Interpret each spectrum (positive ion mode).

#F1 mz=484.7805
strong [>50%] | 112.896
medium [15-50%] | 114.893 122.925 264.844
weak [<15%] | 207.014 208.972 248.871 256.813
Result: Reads as inorganic or metal-containing ion. Elutes at 111 s.

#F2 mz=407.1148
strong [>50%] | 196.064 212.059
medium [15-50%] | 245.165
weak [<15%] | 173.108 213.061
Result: Best ion formula, uncertain: C14H24NaO12+. This scan alone may not settle the call. Much of the strong signal is not assigned to this ion. Elutes at 117 s.

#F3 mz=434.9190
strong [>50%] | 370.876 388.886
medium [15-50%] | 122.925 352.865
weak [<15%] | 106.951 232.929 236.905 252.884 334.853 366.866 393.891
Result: Reads as inorganic or metal-containing ion. Elutes at 109 s.

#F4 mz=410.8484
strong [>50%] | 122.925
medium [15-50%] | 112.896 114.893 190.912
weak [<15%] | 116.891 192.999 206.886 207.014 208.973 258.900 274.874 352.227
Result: Reads as inorganic or metal-containing ion. Elutes at 111 s.

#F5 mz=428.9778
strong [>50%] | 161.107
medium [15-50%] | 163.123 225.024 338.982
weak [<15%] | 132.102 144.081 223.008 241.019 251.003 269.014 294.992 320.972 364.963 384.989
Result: Losses from the precursor: CO2 to 384.989, CH2O2 + H2O to 364.963. Small ions: 163.123 C10H15N2+, 161.107 C10H13N2+, 144.081 C10H10N+, 132.102 C6H14NO2+. Elutes at 136 s.

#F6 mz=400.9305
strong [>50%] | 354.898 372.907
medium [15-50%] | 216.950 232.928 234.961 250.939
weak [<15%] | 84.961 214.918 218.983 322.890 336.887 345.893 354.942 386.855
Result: Reads as inorganic or metal-containing ion. Elutes at 109 s.

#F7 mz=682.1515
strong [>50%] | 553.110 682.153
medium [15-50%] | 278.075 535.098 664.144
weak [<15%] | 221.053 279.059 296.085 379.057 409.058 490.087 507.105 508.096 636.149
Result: Ion C26H33N3NaO15S+, likely [M+Na]+ of C26H33N3O15S; structure open. Another ion of the same compound would help confirm this. Elutes at 199 s.
Fragment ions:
  m/z 221.053 C8H10N2NaO4+
  m/z 379.057 C14H16N2NaO7S+
  m/z 490.087 C15H24NO15S+
  m/z 553.110 C21H26N2NaO12S+
  m/z 636.149 C25H31N3NaO13S+ loss of CH2O2
  m/z 664.144 C26H31N3NaO14S+ loss of H2O
  m/z 682.153 C26H33N3NaO15S+ (precursor)

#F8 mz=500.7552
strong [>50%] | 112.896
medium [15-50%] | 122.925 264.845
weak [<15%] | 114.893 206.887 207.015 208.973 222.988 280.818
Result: Reads as inorganic or metal-containing ion. Elutes at 112 s.

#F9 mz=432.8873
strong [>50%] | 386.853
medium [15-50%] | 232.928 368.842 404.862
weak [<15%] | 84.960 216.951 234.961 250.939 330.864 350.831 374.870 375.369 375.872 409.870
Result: Reads as inorganic or metal-containing ion. Elutes at 109 s.

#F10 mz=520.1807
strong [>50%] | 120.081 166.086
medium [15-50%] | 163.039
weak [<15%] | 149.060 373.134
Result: Candidate ion formulas, none certain: C25H30NO11+ (score 0.89, explains 74%). The first would be C25H26O11 as [M+NH4]+. Assuming C25H30NO11+: peaks explained: 166.086 C9H12NO2+, 163.039 C9H7O3+, 149.060 C9H9O2+. Elutes at 152 s.

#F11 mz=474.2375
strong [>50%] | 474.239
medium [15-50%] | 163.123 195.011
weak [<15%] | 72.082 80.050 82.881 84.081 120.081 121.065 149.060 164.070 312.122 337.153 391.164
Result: Ion C28H32N3O4+, likely [M+H]+ of C28H31N3O4; structure open. Elutes at 203 s.
Ranked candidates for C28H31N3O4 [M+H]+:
  0.10 COc1ccc(CC(=O)NCC(c2ccc3c(c2)OCO3)N2CCN(c3ccccc3)CC2)cc1
  0.90 not listed
Fragment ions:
  m/z 72.082 C4H10N+
  m/z 80.050 C5H6N+
  m/z 84.081 C5H10N+
  m/z 120.081 C8H10N+
  m/z 121.065 C8H9O+
  m/z 149.060 C9H9O2+
  m/z 163.123 C10H15N2+
  m/z 164.070 C9H10NO2+
  m/z 474.239 C28H32N3O4+ (precursor)

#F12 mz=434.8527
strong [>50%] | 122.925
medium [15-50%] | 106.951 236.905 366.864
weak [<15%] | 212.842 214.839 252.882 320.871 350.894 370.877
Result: Reads as inorganic or metal-containing ion. Elutes at 110 s.

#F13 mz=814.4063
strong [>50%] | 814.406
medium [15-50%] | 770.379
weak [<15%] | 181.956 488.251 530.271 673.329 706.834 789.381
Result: Composition C36H57N9NaO11+; not identified further. Another ion of the same compound would help confirm this. Elutes at 201 s.

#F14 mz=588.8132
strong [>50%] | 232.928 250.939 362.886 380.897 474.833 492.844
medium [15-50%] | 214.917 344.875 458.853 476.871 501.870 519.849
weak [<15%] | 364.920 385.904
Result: Reads as inorganic or metal-containing ion. Elutes at 107 s.

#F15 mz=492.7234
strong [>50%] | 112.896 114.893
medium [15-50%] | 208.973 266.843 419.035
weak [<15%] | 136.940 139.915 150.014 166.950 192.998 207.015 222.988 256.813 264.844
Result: Reads as inorganic or metal-containing ion. Elutes at 112 s.

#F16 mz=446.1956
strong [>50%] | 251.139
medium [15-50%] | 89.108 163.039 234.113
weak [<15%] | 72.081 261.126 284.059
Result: Candidate ion formulas, none certain: C19H32N3O7S+ (score 0.58, explains 90%). The first would be C19H31N3O7S as [M+H]+. Assuming C19H32N3O7S+: fragment formulas: 284.059 C12H14NO5S+, 261.126 C11H21N2O3S+, 251.139 C13H19N2O3+, 234.113 C13H16NO3+, 163.039 C9H7O3+, 89.108 C4H13N2+, 72.081 C4H10N+. Elutes at 118 s.

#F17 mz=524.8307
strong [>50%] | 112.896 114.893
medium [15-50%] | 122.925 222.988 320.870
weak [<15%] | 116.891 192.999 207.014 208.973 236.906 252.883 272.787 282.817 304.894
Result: Reads as inorganic or metal-containing ion. Elutes at 111 s.

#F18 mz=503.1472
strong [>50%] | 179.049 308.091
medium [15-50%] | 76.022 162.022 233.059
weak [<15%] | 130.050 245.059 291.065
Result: Candidate ion formulas, none certain: C24H27N2O8S+ (score 0.10, explains 100%). Elutes at 116 s.

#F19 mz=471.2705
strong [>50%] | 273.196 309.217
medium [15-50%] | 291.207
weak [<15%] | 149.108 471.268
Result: Ion C23H39N2O8+, likely [M+H]+ of C23H38N2O8; structure open. Elutes at 184 s.
Fragment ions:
  m/z 149.108 C9H13N2+
  m/z 273.196 C17H25N2O+
  m/z 291.207 C17H27N2O2+
  m/z 309.217 C17H29N2O3+
  m/z 471.268 C23H39N2O8+ (precursor)

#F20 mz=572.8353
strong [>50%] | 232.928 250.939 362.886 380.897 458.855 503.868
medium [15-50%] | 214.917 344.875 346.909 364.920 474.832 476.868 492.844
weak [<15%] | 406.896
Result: Reads as inorganic or metal-containing ion. Elutes at 106 s.

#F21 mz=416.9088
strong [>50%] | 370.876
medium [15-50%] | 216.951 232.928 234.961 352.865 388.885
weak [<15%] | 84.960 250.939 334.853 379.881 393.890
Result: Reads as inorganic or metal-containing ion. Elutes at 108 s.

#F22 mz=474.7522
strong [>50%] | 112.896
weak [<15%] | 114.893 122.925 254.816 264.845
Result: Reads as inorganic or metal-containing ion. Elutes at 112 s.

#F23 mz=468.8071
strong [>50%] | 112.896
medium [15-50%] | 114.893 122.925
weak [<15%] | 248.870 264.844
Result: Reads as inorganic or metal-containing ion. Elutes at 111 s.

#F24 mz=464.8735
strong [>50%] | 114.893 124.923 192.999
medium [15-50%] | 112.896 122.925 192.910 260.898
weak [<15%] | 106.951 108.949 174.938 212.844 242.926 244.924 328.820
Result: Reads as inorganic or metal-containing ion. Elutes at 110 s.

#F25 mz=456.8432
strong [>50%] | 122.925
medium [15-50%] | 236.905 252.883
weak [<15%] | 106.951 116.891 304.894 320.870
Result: Reads as inorganic or metal-containing ion. Elutes at 110 s.

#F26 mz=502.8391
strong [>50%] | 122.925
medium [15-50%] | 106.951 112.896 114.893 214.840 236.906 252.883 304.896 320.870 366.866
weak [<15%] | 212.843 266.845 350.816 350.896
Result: Reads as inorganic or metal-containing ion. Elutes at 110 s.

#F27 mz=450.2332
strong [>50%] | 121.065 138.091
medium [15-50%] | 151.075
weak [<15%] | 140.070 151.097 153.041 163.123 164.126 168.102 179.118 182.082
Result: Small ions: 163.123 C10H15N2+, 138.091 C8H12NO+, 121.065 C8H9O+. Elutes at 137 s.

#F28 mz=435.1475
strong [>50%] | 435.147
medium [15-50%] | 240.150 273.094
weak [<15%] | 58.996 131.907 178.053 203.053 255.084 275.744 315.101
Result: Best ion formula, uncertain: C16H28NaO12+. Elutes at 142 s.
Fragment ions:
  m/z 203.053 C6H12NaO6+
  m/z 255.084 C10H16NaO6+
  m/z 273.094 C10H18NaO7+
  m/z 435.147 C16H28NaO12+ (precursor)

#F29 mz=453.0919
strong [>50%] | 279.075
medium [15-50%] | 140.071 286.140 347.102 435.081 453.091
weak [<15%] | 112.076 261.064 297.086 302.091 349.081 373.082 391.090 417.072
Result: Candidate ion formulas, none certain: C14H21N4O11S+ (score 0.14, explains 98%). Small ions: 140.071 C7H10NO2+, 112.076 C6H10NO+. Elutes at 138 s.

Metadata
Organism listed for the study: Viridiplantae
Instrument: Orbitrap Fusion
Setting: botanical garden, adult live plants
Project: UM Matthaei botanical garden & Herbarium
